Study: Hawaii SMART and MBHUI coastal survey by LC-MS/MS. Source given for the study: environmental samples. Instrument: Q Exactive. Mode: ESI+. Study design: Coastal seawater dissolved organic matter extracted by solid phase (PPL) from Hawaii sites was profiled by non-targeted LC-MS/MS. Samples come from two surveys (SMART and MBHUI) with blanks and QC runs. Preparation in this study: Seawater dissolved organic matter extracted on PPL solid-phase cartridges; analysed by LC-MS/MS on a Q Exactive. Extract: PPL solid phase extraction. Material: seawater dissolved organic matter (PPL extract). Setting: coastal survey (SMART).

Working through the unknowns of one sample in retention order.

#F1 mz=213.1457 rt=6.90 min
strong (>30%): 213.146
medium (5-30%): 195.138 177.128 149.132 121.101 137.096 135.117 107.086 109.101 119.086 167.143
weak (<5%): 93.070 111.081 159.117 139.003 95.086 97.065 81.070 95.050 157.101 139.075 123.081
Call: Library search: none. No confident formula. Fragments with one fitting formula: 137.096 C9H13O+.

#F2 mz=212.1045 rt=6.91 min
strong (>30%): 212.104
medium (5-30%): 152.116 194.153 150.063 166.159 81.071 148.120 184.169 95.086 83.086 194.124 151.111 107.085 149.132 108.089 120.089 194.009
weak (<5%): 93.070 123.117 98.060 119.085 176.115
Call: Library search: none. No confident formula. Fragments with one fitting formula: 119.085 C9H11+, 107.085 C8H11+, 98.060 C5H8NO+, 95.086 C7H11+, 93.070 C7H9+, 83.086 C6H11+, 81.071 C6H9+.

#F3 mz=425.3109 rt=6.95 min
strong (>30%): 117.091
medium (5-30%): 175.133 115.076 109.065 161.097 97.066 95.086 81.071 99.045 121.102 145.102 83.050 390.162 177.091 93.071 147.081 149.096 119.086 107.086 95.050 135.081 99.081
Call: [M+H]+ of C21H44O8; probably PPG (7), CC(O)COC(C)COC(C)COC(C)COC(C)COC(C)COC(C)CO or a near isomer. Class: Organooxygen compounds.
Annotated peaks: 177.091 C11H13O2+; 175.133 C9H19O3+; 161.097 C11H13O+; 149.096 C10H13O+; 147.081 C10H11O+; 145.102 C11H13+; 135.081 C9H11O+; 121.102 C9H13+; 119.086 C9H11+; 117.091 C6H13O2+; 115.076 C6H11O2+; 109.065 C7H9O+; 107.086 C8H11+; 99.081 C6H11O+; 99.045 C5H7O2+; 97.066 C6H9O+; 95.086 C7H11+; 95.050 C6H7O+; 93.071 C7H9+; 83.050 C5H7O+; 81.071 C6H9+
Ranked candidates for C21H44O8 [M+H]+: 29% PPG (7), CC(O)COC(C)COC(C)COC(C)COC(C)COC(C)COC(C)CO; 5% CC(O)COCC(C)OCC(C)OCC(C)OCC(C)OCC(C)OCC(C)O; 4% OCCCOCCCOCCCOCCCOCCCOCCCOCCCO; 62% none of these

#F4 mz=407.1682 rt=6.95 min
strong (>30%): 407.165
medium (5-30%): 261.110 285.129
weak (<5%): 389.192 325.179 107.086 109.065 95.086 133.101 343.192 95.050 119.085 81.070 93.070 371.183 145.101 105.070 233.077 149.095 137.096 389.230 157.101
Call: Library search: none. No confident formula. Fragments with one fitting formula: 133.101 C10H13+, 119.085 C9H11+, 109.065 C7H9O+, 107.086 C8H11+, 105.070 C8H9+, 95.086 C7H11+, 95.050 C6H7O+, 93.070 C7H9+, 81.070 C6H9+.

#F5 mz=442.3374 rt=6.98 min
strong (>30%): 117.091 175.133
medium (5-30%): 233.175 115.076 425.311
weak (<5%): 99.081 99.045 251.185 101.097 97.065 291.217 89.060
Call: [M+NH4]+ of C21H44O8, probably PPG (7), CC(O)COC(C)COC(C)COC(C)COC(C)COC(C)COC(C)CO.
Annotated peaks: 251.185 C12H27O5+ loss of C9H21NO3; 233.175 C12H25O4+; 175.133 C9H19O3+; 117.091 C6H13O2+; 115.076 C6H11O2+; 101.097 C6H13O+; 99.081 C6H11O+; 99.045 C5H7O2+
Ranked candidates for C21H44O8 [M+NH4]+: 76% PPG (7), CC(O)COC(C)COC(C)COC(C)COC(C)COC(C)COC(C)CO; 4% CC(O)COCC(C)OCC(C)OCC(C)OCC(C)OCC(C)OCC(C)O; 20% none of these

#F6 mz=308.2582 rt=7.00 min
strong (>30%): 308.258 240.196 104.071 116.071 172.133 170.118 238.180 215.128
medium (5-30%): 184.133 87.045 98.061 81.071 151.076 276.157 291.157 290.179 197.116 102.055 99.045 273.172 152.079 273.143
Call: Ion formula C19H34NO2+; adduct and structure open. A better scan would help confirm this.
Annotated peaks: 308.258 precursor; 240.196 C14H26NO2+ loss of C5H8; 238.180 C14H24NO2+ loss of C5H10; 184.133 C10H18NO2+ loss of C9H16; 172.133 C9H18NO2+ loss of C10H16; 170.118 C9H16NO2+ loss of C10H18; 151.076 C9H11O2+ loss of C10H23N; 116.071 C5H10NO2+ loss of C14H24; 104.071 C4H10NO2+; 102.055 C4H8NO2+; 99.045 C5H7O2+; 98.061 C5H8NO+; 87.045 C4H7O2+; 81.071 C6H9+

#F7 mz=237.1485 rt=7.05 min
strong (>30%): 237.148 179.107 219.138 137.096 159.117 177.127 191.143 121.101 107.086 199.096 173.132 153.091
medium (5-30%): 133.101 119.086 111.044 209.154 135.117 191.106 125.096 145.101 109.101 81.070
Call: C14H21O3+; most likely C14H20O3 as [M+H]+. No structure assigned.
Annotated peaks: 237.148 precursor; 219.138 C14H19O2+ loss of H2O; 209.154 C13H21O2+ loss of CO; 191.143 C13H19O+ loss of CH2O2; 191.106 C12H15O2+ loss of C2H6O; 179.107 C11H15O2+ loss of C3H6O; 177.127 C12H17O+ loss of C2H4O2; 173.132 C13H17+ loss of CH2O2 + H2O; 159.117 C12H15+ loss of C2H6O3; 153.091 C9H13O2+ loss of C5H8O; 145.101 C11H13+ loss of C3H8O3; 137.096 C9H13O+ loss of C5H8O2; 135.117 C10H15+ loss of C4H6O3; 133.101 C10H13+ loss of C4H8O3; 125.096 C8H13O+ loss of C6H8O2; 121.101 C9H13+ loss of C5H8O3; 119.086 C9H11+ loss of C5H10O3; 111.044 C6H7O2+ loss of C8H14O; 109.101 C8H13+ loss of C6H8O3; 107.086 C8H11+ loss of C6H10O3; 81.070 C6H9+ loss of C8H12O3
Ranked candidates for C14H20O3 [M+H]+: 39% CC(=O)C=C(C)C12OOC(C=C1C)CC2(C)C; 7% CC(=O)C=C(C)C12OC1(C)C1OC1CC2(C)C; 5% CC(=O)C=CC12OC1(C)C1(CCC2(C)C)CO1; 49% none of these

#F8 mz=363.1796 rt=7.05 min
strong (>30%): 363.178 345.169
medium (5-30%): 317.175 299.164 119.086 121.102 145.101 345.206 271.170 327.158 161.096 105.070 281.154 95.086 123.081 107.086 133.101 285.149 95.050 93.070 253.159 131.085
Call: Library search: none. No confident formula. Neutral losses: H2O to 345.169, CH2O2 to 317.175, CH2O2 + H2O to 299.164. Fragments with one fitting formula: 145.101 C11H13+, 133.101 C10H13+, 123.081 C8H11O+, 121.102 C9H13+, 119.086 C9H11+, 107.086 C8H11+, 105.070 C8H9+, 95.086 C7H11+, 95.050 C6H7O+, 93.070 C7H9+.
